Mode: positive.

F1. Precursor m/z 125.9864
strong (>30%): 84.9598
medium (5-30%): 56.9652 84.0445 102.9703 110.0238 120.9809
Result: Likely calcium adduct ion: CaC3H4NO2+. (p = 0.65). RT = 3.4 min

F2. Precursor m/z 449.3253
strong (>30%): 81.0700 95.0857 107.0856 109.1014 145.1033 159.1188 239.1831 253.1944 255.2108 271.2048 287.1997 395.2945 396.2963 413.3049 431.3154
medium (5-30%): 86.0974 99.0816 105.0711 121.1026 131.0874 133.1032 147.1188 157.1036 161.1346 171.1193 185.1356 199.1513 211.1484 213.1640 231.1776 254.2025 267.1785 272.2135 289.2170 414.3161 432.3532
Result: Mass differences fit H2O to 431.3154, 2 H2O to 413.3049, 3 H2O to 395.2945. Fragments with one fitting formula: 109.1014 C8H13+, 107.0856 C8H11+, 105.0711 C8H9+, 99.0816 C6H11O+, 95.0857 C7H11+, 86.0974 C5H12N+, 81.0700 C6H9+. RT = 3.5 min

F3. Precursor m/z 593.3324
strong (>30%): 343.1648 [C19H23N2O4+] 344.1719 [C19H24N2O4+•]
medium (5-30%): 285.1586 [C17H21N2O2+] 345.1753 468.2488 [C26H34N3O5+] 469.2549 593.3322 [precursor]
weak (<5%): 335.2362 [C24H31O+] 478.2621
Result: C33H45N4O6+; most likely C33H44N4O6 as [M+H]+. No structure assigned. (p = 0.73). RT = 3.3 min.
Candidates for C33H44N4O6 [M+H]+, with the chance of each: CCC1=C(C)C(Cc2[nH]c(C=C3N=C(CC4NC(=O)C(C)C4CC)C(C)=C3CCC(=O)O)c(CCC(=O)O)c2C)NC1=O (in silico), p=16% | not listed, p=84%

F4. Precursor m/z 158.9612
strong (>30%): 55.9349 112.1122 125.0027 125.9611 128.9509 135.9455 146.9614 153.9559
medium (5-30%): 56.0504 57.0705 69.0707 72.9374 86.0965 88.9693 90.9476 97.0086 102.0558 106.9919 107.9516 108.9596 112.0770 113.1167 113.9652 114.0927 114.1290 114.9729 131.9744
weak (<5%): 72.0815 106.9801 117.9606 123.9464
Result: Likely inorganic or metal-containing ion. (p = 0.80). RT = 3.4 min

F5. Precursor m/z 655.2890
strong (>30%): 337.2518 462.2673
medium (5-30%): 86.0973 [C5H12N+] 126.0220 [C2H8NO3S+] 159.1189 199.1518 [C12H23S+] 208.0643 [C7H14NO4S+] 209.1359 [C13H21S+] 213.1669 [C13H25S+] 227.1434 [C16H19O+] 227.1829 [C14H27S+] 319.2417 338.2623 463.2709 480.2791 481.2907 498.2874 [C26H44NO6S+]
weak (<5%): 180.1044 [C7H18NO2S+] 241.1996 [C15H29S+] 464.2730 536.2479
Result: C28H51N2O11S2+; most likely C28H47NO11S2 as [M+NH4]+. No structure assigned. Likely class: Steroids and steroid derivatives. (p = 0.75). RT = 3.3 min

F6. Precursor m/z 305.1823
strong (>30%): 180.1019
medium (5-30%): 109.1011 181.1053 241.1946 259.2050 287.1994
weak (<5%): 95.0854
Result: Fragments with one fitting formula: 109.1011 C8H13+. Ranked ion formulas (unconfirmed): C12H25N4O5+ (49% of fragment height). RT = 3.4 min

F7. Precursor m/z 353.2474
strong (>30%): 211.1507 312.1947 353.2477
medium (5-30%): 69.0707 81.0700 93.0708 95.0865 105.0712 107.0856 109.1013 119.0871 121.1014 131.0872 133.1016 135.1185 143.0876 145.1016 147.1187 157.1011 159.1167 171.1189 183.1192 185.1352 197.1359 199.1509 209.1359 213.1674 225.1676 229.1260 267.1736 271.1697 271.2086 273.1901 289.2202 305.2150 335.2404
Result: Best ion formula, uncertain: C24H33O2+. May be an in-source fragment. RT = 3.4 min

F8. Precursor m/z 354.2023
strong (>30%): 116.0707 [C5H10NO2+] 211.1478 [C16H19+] 312.1946 354.2053 [precursor]
medium (5-30%): 70.0653 [C4H8N+] 81.0699 [C6H9+] 86.0965 [C5H12N+] 93.0709 [C7H9+] 95.0865 [C7H11+] 105.0711 [C8H9+] 107.0868 109.1026 121.1027 126.0236 135.1186 145.1034 183.1521 212.1512 225.0909 [C15H13O2+] 229.1261 231.1379 [C15H19O2+] 267.1779 274.1799 313.1998 335.2284
weak (<5%): 69.0708 [C5H9+] 119.0871 153.1292 159.1185 181.1246 187.1506 211.1153 290.2231
Result: C17H28N3O5+; most likely C17H27N3O5 as [M+H]+. No structure assigned. (p = 0.71). RT = 3.4 min

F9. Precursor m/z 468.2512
strong (>30%): 110.0713 [C5H8N3+] 156.0767 [C6H10N3O2+] 345.1442 [C18H21N2O5+] 468.2495 [precursor]
medium (5-30%): 95.0865 [C7H11+] 107.0858 [C8H11+] 133.1031 159.1190 180.1045 285.1839 [C19H25O2+] 345.1060 422.2443 [C25H32N3O3+ loss of CH2O2]
weak (<5%): 81.0708 [C6H9+] 109.1024 [C8H13+] 131.0874 171.1195
Result: Ion formula C26H34N3O5+; adduct and structure open. A better scan would help confirm this. (p = 0.93). RT = 3.4 min

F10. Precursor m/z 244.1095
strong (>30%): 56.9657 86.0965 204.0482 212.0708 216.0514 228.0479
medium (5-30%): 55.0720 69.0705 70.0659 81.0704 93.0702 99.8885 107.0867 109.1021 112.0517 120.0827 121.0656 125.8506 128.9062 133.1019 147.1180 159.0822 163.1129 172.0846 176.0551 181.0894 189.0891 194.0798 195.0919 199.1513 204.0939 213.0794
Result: Fragments with one fitting formula: 163.1129 C11H15O+, 147.1180 C11H15+, 133.1019 C10H13+, 121.0656 C8H9O+, 109.1021 C8H13+, 107.0867 C8H11+, 93.0702 C7H9+, 86.0965 C5H12N+, 81.0704 C6H9+, 70.0659 C4H8N+, 69.0705 C5H9+. RT = 3.5 min

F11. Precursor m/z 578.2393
strong (>30%): 126.0221 [C2H8NO3S+] 319.2409 [C24H31+] 337.2524 [C24H33O+] 462.2670 [C22H40NO9+] 463.2697
medium (5-30%): 85.0655 [C5H9O+] 86.0972 [C5H12N+] 89.0605 [C4H9O2+] 95.0865 [C7H11+] 107.0869 119.0867 [C9H11+] 121.1024 [C9H13+] 123.1183 133.1027 145.1031 147.1190 159.1167 [C12H15+] 161.1335 [C12H17+] 185.1349 [C11H21S+] 199.1482 [C15H19+] 208.0639 [C7H14NO4S+] 209.1330 [C16H17+] 213.1671 [C13H25S+] 223.1509 [C14H23S+] 225.1673 [C14H25S+] 227.1435 [C16H19O+] 227.1830 [C14H27S+] 229.1619 [C13H25OS+] 241.1620 [C14H25OS+] 241.1987 [C15H29S+] 320.2499 [C24H32+•] 338.2549 464.2746
weak (<5%): 133.0872 [C6H13O3+] 173.1344 211.1505 [C13H23S+]
Result: [M+H-H2O]+ of C26H45NO10S2; a weak lead is 3-Sulfocholyltaurine, CC(CCC(=O)NCCS(=O)(=O)O)C1CCC2C3C(O)CC4CC(OS(=O)(=O)O)CCC4(C)C3CC(O)C12C or something close to it. Likely class: Steroids and steroid derivatives. (p = 0.52). RT = 3.4 min.
Candidates, with the chance of each: 3-Sulfocholyltaurine, CC(CCC(=O)NCCS(=O)(=O)O)C1CCC2C3C(O)CC4CC(OS(=O)(=O)O)CCC4(C)C3CC(O)C12C as [M+H-H2O]+, p=20% | CC(CCC(=O)NCCS(=O)(=O)O)C1CCC2C3C(OS(=O)(=O)O)CC4CC(O)CCC4(C)C3CC(O)C12C as [M+H-H2O]+, p=7% | CC(CCC(=O)NCCS(=O)(=O)O)C1CCC2C3C(O)C=C4CC(OS(=O)(=O)O)CCC4(C)C3CCC12C as [M+H]+, p=6% | not listed, p=67%

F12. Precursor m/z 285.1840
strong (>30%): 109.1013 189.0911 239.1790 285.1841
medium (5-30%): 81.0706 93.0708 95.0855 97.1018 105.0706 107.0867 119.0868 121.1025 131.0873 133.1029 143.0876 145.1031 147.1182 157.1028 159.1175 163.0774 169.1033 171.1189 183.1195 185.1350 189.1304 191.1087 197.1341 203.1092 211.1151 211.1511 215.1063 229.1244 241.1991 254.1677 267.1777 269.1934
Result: Ion formula C19H25O2+; adduct and structure open. A better scan would help confirm this. RT = 3.5 min

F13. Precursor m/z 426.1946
strong (>30%): 165.0910 [C10H13O2+]
medium (5-30%): 109.1013 [C8H13+] 125.0964 [C8H13O+] 126.0221 [C2H8NO3S+] 149.0981 166.0949 177.0912 [C11H13O2+] 189.0915 [C12H13O2+] 203.1068 [C13H15O2+] 205.1226 [C13H17O2+] 208.0672 255.1734 [C18H23O+] 273.1835 [C18H25O2+] 283.1688 [C19H23O2+] 301.1789 [C19H25O3+] 302.1819 426.1942 [precursor]
weak (<5%): 95.0865 [C7H11+] 97.1022 [C7H13+] 273.1513 [C14H25O3S+]
Result: C21H32NO6S+; most likely C21H31NO6S as [M+H]+. No structure assigned. (p = 0.83). RT = 3.4 min

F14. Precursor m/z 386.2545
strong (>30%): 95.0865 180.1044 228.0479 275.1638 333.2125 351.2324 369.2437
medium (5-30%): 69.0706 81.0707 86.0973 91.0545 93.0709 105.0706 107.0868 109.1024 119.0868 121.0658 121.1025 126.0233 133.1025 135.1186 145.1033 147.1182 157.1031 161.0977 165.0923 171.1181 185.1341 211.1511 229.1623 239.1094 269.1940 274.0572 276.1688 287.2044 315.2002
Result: Best ion formula, uncertain: C20H36NO6+. A better scan would help confirm this. RT = 3.4 min

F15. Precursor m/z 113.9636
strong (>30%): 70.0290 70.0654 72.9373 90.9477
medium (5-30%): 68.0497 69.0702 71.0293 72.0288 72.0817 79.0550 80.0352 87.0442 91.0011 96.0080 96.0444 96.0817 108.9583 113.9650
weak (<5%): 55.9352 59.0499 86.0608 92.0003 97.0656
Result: Likely iron adduct ion: FeC2H4NO+. (p = 0.97). RT = 3.3 min

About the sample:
Source: Mus musculus
Instrument: Q-Exactive
Preparation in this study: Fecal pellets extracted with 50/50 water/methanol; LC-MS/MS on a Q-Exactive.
Run details: cage: 2; setting: In chamber; dose: 8 weeks; medium: high-fat diet; time: collection 8; treatment: intermittent hypoxia (IHH); extract: 50/50 water/methanol; material: feces; latitude and longitude as deposited: 32.84 N, 117.26 W; genotype: LDLR knockout
Data set: Mouse Fecal Metabolites
Keywords: Mouse, Fecal, Feces
